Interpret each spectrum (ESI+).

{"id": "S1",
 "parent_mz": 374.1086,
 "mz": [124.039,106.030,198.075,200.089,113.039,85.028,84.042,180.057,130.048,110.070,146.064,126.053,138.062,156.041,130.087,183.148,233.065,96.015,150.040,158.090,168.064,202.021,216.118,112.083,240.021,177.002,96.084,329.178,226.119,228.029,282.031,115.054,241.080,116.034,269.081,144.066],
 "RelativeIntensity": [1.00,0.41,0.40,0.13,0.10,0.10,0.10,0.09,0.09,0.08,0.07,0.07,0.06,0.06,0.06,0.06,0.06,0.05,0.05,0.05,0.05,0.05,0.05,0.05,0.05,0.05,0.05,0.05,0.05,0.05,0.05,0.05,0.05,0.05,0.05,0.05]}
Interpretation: Tentative composition C15H20NO10+. This scan alone may not settle the call. Confidence 0.89. RT = 1.0 min.
Assigned peaks: 233.065 C9H13O7+ | 198.075 C9H12NO4+ | 177.002 C5H5O7+ | 150.040 C4H8NO5+ | 144.066 C6H10NO3+ | 130.087 C6H12NO2+ | 124.039 C6H6NO2+ | 116.034 C4H6NO3+ | 115.054 C9H7+ | 113.039 C9H5+ | 106.030 C6H4NO+ | 85.028 C4H5O2+

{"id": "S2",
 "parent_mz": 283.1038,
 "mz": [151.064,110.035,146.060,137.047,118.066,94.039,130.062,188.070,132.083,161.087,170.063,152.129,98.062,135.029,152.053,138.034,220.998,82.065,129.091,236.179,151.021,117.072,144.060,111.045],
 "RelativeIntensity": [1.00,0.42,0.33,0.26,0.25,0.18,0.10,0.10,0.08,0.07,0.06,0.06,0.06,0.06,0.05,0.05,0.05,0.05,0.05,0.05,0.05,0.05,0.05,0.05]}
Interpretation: Ion C11H15N4O5+, likely [M+H]+ of C11H14N4O5; structure open. Confidence 0.79. RT = 1.4 min.
Chance of each structure for C11H14N4O5 [M+H]+: 0.20 1-Methylinosine, Cn1cnc2c(ncn2C2OC(CO)C(O)C2O)c1=O | 0.80 not listed
Assigned peaks: 146.060 C9H8NO+ | 137.047 C7H7NO2+• | 135.029 C4H7O5+ | 129.091 C7H13O2+ | 118.066 C8H8N+ | 111.045 C6H7O2+ | 110.035 C4H4N3O+ | 94.039 C4H4N3+ | 82.065 C5H8N+

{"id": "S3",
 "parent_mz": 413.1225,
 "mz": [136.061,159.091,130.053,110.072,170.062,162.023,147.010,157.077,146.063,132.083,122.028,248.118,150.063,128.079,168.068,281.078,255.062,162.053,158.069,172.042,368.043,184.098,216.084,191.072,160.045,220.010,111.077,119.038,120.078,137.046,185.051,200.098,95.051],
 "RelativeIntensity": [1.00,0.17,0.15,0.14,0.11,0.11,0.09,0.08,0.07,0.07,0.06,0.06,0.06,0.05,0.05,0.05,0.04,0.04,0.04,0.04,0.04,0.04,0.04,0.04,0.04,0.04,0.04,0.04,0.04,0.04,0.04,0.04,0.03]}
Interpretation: Ion C15H21N6O6S+, likely [M+H]+ of C15H20N6O6S; structure open. This scan alone may not settle the call. Confidence 0.70. RT = 2.0 min.
Assigned peaks: 255.062 C10H11N2O6+ | 172.042 C7H10NO2S+ | 170.062 C6H10N4S+• | 162.023 C5H8NO3S+ | 157.077 C10H9N2+ | 147.010 C5H7O3S+ | 146.063 C6H12NOS+ | 132.083 C6H14NS+ | 130.053 C8H6N2+• | 110.072 C5H8N3+

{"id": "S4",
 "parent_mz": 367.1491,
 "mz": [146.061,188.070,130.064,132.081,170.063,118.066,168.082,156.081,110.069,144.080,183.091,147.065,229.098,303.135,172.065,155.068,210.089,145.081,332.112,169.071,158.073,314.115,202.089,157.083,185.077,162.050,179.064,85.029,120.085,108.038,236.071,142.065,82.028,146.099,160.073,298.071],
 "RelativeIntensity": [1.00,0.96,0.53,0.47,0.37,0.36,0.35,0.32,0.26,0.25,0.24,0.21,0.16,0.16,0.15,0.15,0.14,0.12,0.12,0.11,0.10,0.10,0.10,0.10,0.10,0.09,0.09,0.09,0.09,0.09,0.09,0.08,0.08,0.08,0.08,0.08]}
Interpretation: [M+H]+ of C17H22N2O7; probably 1-beta-D-Glucopyranosyl-L-tryptophan, NC(Cc1cn(C2OC(CO)C(O)C(O)C2O)c2ccccc12)C(=O)O or a near isomer. Confidence 0.82. RT = 2.2 min.
Chance of each structure for C17H22N2O7 [M+H]+: 0.33 1-beta-D-Glucopyranosyl-L-tryptophan, NC(Cc1cn(C2OC(CO)C(O)C(O)C2O)c2ccccc12)C(=O)O | 0.25 Tryptophan 2-C-mannoside, NC(Cc1c(C2OC(CO)C(O)C(O)C2O)[nH]c2ccccc12)C(=O)O | 0.05 NC(Cc1c[nH]c2ccccc12)C(=O)OC1C(O)OC(CO)C(O)C1O | 0.03 O=C(O)C(Cc1c[nH]c2ccccc12)NC1OC(CO)C(O)C(O)C1O | 0.34 not listed
Assigned peaks: 332.112 C17H18NO6+ | 303.135 C16H19N2O4+ | 236.071 C15H10NO2+ | 229.098 C13H13N2O2+ | 210.089 C11H14O4+• | 188.070 C11H10NO2+ | 185.077 C4H13N2O6+ | 183.091 C12H11N2+ | 169.071 C5H13O6+ | 168.082 C12H10N+ | 158.073 C11H10O+• | 156.081 C11H10N+ | 146.061 C9H8NO+ | 144.080 C10H10N+ | 142.065 C10H8N+ | 132.081 C9H10N+ | 130.064 C9H8N+ | 118.066 C8H8N+ | 85.029 C4H5O2+ | 82.028 C4H4NO+

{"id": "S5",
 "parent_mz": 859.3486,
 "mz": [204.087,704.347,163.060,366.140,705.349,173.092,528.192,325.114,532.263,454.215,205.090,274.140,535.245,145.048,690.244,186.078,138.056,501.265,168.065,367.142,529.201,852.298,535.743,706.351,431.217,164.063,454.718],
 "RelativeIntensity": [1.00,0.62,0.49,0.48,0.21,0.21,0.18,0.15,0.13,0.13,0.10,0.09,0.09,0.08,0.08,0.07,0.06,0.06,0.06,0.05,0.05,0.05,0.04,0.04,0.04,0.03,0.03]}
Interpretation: By mass alone: 173.092 C7H13N2O3+, 138.056 C7H8NO2+. No confident formula. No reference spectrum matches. RT = 2.5 min

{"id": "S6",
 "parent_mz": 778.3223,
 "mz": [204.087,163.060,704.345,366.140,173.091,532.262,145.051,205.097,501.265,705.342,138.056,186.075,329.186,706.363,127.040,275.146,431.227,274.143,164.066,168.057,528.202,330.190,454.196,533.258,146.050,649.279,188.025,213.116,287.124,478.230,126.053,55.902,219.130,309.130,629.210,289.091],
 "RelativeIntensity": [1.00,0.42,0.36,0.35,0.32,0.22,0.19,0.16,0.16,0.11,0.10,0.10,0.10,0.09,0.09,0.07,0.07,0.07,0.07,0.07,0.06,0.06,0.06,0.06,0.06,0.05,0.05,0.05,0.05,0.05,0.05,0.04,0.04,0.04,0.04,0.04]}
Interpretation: By mass alone: 138.056 C7H8NO2+, 127.040 C6H7O3+. No confident formula. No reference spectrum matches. RT = 2.5 min

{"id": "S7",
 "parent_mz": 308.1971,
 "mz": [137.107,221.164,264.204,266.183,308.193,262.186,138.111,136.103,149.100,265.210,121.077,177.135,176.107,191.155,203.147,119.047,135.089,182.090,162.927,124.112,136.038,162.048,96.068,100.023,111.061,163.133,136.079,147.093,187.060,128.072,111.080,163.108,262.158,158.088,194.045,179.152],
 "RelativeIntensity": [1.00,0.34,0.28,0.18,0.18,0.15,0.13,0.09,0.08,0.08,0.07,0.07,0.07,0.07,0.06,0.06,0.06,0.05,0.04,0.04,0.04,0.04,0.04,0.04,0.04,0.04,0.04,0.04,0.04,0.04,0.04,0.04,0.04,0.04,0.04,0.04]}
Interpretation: Ion C16H26N3O3+, likely [M+H]+ of C16H25N3O3; structure open. This scan alone may not settle the call. Confidence 0.87. RT = 2.5 min.
Assigned peaks: 221.164 C13H21N2O+ | 191.155 C12H19N2+ | 176.107 C11H14NO+ | 163.133 C8H19O3+ | 147.093 C9H11N2+ | 137.107 C8H13N2+ | 136.038 C7H6NO2+ | 124.112 C8H14N+

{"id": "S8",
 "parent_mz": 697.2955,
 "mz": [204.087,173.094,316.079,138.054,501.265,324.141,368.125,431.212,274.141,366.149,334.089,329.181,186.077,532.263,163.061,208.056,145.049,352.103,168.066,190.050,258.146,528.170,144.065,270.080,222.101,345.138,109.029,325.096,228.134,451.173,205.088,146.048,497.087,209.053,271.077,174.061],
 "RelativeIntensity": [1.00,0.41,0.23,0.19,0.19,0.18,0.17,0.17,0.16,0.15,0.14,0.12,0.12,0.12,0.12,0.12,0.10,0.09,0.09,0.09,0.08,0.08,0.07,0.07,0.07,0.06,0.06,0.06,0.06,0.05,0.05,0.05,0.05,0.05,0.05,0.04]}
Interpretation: By mass alone: 168.066 C8H10NO3+, 144.065 C6H10NO3+, 109.029 C6H5O2+. No confident formula. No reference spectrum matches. RT = 2.6 min

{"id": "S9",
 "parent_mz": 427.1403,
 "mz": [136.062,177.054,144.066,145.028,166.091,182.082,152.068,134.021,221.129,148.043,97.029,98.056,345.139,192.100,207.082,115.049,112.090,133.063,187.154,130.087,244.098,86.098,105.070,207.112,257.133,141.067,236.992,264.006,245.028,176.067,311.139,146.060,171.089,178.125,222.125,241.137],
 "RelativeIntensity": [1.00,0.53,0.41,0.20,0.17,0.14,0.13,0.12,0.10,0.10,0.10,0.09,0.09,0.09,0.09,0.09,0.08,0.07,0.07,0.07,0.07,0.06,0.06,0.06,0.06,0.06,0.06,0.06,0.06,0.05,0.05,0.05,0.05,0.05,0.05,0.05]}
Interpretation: Ion C16H23N6O6S+, likely [M+H]+ of C16H22N6O6S; structure open. This scan alone may not settle the call. Confidence 0.70. RT = 2.6 min.
Assigned peaks: 257.133 C12H21N2O2S+ | 241.137 C12H21N2OS+ | 236.992 C4H5N4O6S+ | 221.129 C12H17N2O2+ | 182.082 C9H12NO3+ | 176.067 C5H10N3O4+ | 166.091 C6H16NO2S+ | 148.043 C5H10NO2S+ | 146.060 C9H8NO+ | 145.028 C9H5O2+ | 144.066 C6H10NO3+ | 136.062 C5H6N5+ | 130.087 C6H12NO2+ | 105.070 C8H9+ | 97.029 C5H5O2+

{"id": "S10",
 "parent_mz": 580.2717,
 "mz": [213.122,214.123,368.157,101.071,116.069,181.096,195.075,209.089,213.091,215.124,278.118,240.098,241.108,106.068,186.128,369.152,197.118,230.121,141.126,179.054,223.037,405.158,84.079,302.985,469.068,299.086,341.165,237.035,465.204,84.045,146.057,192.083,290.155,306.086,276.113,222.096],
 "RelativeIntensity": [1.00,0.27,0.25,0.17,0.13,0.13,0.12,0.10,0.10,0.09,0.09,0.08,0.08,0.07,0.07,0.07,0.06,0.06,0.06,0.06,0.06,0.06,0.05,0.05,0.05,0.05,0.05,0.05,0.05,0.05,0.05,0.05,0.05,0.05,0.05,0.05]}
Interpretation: By mass alone: 101.071 C4H9N2O+, 84.045 C4H6NO+. No confident formula. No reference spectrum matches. RT = 2.6 min

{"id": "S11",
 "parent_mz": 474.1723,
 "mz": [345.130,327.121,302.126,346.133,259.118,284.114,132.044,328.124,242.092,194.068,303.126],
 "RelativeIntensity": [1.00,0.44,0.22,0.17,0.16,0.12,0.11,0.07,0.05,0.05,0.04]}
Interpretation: Likely Folinic acid, Nc1nc(=O)c2c([nH]1)NCC(CNc1ccc(C(=O)NC(CCC(=O)O)C(=O)O)cc1)N2C=O (C20H23N7O7, [M+H]+). Confidence 0.75. RT = 2.6 min.
Chance of each structure for C20H23N7O7 [M+H]+: 0.75 Folinic acid, Nc1nc(=O)c2c([nH]1)NCC(CNc1ccc(C(=O)NC(CCC(=O)O)C(=O)O)cc1)N2C=O | 0.05 CN1C(=O)c2nc(N)nc(=O)n2CC1CNc1ccc(C(=O)NC(CCC(=O)O)C(=O)O)cc1 | 0.03 10-Formyltetrahydrofolate, Nc1nc2c(c(=O)[nH]1)NC(CN(C=O)c1ccc(C(=O)NC(CCC(=O)O)C(=O)O)cc1)CN2 | 0.17 not listed
Assigned peaks: 345.130 C15H17N6O4+ | 302.126 C14H16N5O3+ | 242.092 C13H12N3O2+ | 194.068 C7H8N5O2+ (piece *C1CNc2[nH]c(N)nc(=O)c2N1C=O) | 132.044 C8H6NO+

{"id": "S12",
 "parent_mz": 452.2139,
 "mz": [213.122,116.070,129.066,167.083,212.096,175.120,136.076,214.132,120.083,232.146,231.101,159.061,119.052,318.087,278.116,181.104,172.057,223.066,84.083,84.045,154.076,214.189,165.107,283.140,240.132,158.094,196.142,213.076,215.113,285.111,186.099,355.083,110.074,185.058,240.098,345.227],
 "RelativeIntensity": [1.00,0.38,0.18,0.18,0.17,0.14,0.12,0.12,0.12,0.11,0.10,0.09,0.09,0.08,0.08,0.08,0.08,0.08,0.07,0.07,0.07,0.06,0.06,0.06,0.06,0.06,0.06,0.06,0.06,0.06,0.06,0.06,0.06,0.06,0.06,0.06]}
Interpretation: By mass alone: 116.070 C5H10NO2+, 84.045 C4H6NO+. No confident formula. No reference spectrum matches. RT = 2.6 min

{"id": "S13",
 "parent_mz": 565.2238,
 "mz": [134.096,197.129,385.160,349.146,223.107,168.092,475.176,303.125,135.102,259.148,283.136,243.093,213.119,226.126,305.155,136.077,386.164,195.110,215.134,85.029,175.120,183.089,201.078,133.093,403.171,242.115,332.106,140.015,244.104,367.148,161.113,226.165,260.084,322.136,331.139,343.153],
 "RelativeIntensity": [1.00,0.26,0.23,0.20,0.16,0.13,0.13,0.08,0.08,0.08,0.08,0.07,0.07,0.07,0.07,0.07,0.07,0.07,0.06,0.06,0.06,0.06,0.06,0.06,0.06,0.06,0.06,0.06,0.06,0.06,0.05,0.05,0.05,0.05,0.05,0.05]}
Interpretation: Neutral losses: C6H12O6 to 385.160. By mass alone: 134.096 C9H12N+, 85.029 C4H5O2+. No confident formula. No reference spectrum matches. RT = 2.7 min

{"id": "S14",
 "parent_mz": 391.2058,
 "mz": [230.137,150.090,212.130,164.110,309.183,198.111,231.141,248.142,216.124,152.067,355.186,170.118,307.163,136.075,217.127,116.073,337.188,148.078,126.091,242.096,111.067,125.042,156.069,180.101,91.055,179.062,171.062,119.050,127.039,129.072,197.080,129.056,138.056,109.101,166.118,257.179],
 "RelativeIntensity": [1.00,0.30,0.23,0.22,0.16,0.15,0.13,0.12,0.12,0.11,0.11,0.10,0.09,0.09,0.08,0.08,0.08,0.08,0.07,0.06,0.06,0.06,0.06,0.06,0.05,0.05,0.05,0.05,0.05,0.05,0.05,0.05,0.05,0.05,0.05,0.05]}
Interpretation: Neutral losses: 2 H2O to 355.186. By mass alone: 170.118 C9H16NO2+, 91.055 C7H7+. No confident formula. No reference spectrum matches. RT = 2.7 min

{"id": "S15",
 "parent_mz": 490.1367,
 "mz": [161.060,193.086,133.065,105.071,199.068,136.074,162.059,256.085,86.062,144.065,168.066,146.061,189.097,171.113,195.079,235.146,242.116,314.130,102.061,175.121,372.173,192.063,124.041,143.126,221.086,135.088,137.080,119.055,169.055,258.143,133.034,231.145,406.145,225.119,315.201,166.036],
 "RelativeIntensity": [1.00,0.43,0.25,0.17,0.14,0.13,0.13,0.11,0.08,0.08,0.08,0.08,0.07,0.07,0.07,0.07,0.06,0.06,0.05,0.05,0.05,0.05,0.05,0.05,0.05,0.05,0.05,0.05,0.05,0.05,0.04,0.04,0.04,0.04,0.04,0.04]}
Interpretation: By mass alone: 168.066 C8H10NO3+, 144.065 C6H10NO3+, 105.071 C8H9+. No confident formula. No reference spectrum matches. RT = 2.7 min

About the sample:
Sample origin: Mus musculus
Mass spectrometer: maXis
Preparation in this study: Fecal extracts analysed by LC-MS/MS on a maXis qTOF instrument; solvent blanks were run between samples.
Run details: time: 48 hours; material: feces; method: maXis qTOF, LC-MS/MS; treatment: antibiotics (ampicillin, vancomycin, neomycin, metronidazole) and bile acid gavage
Dataset: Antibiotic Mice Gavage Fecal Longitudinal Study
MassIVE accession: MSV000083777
